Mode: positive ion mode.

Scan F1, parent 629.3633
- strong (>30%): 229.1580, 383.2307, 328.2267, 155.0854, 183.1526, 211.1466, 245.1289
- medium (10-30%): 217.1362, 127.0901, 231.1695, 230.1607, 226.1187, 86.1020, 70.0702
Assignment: [M+H]+ of C32H48N6O7; a weak lead is CCC(C)C(NC(=O)C1CCCN1C(=O)C(Cc1ccccc1)NC(=O)C1CCCN1C(=O)CN)C(=O)NC(C(=O)O)C(C)C or something close to it. Confidence 0.51. Elutes at 222 s.
Candidates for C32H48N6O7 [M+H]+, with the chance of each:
  CCC(C)C(NC(=O)C1CCCN1C(=O)C(Cc1ccccc1)NC(=O)C1CCCN1C(=O)CN)C(=O)NC(C(=O)O)C(C)C (0.33)
  CC(C)CC(NC(=O)C1CCCN1C(=O)C(Cc1ccccc1)NC(=O)C1CCCN1C(=O)CN)C(=O)NC(C(=O)O)C(C)C (in silico) (0.04)
  not listed (0.63)
Assigned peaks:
  155.0854 = C12H11+
  211.1466 = C16H19+
  226.1187 = C10H16N3O3+
  229.1580 = C16H21O+
  231.1695 = C11H23N2O3+
  245.1289 = C14H17N2O2+
  328.2267 = C21H30NO2+

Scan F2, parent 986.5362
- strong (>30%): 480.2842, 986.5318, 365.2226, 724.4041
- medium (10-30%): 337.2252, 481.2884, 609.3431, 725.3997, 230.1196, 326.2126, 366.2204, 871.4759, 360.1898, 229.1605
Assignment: [M+H]+ of C51H71N9O11; a weak lead is CCC(C)C(NC(=O)C1CCCN1C(=O)CNC(=O)C1CCCN1C(=O)C(Cc1ccccc1)NC(=O)C1CCCN1C(=O)C(Cc1ccc(O)cc1)NC(=O)C(N)C(C)C)C(=O)N1CCCC1C(=O)O or something close to it. Class: Carboxylic acids and derivatives. Confidence 0.51. Elutes at 232 s.
Candidates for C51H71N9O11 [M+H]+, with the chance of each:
  CCC(C)C(NC(=O)C1CCCN1C(=O)CNC(=O)C1CCCN1C(=O)C(Cc1ccccc1)NC(=O)C1CCCN1C(=O)C(Cc1ccc(O)cc1)NC(=O)C(N)C(C)C)C(=O)N1CCCC1C(=O)O (0.51)
  CC(C)CC(NC(=O)C1CCCN1C(=O)CNC(=O)C1CCCN1C(=O)C(Cc1ccccc1)NC(=O)C1CCCN1C(=O)C(Cc1ccc(O)cc1)NC(=O)C(N)C(C)C)C(=O)N1CCCC1C(=O)O (in silico) (0.03)
  not listed (0.46)
Assigned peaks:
  229.1605 = C16H21O+
  986.5318 = precursor

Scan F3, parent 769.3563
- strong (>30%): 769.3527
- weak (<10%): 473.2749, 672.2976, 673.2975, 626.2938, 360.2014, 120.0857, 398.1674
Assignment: Ion formula probably C39H50N6NaO9+. Confidence 0.62. Elutes at 240 s.

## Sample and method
Organism or sample type: Staphylococcus aureus
Acquired on: maXis
Preparation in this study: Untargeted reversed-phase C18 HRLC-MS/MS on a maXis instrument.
Method: RP-C18 untargeted HRLC-MS/MS, maXis
Medium: CA-MHB
Title: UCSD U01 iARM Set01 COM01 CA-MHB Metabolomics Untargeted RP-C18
Keywords: UCSD U01
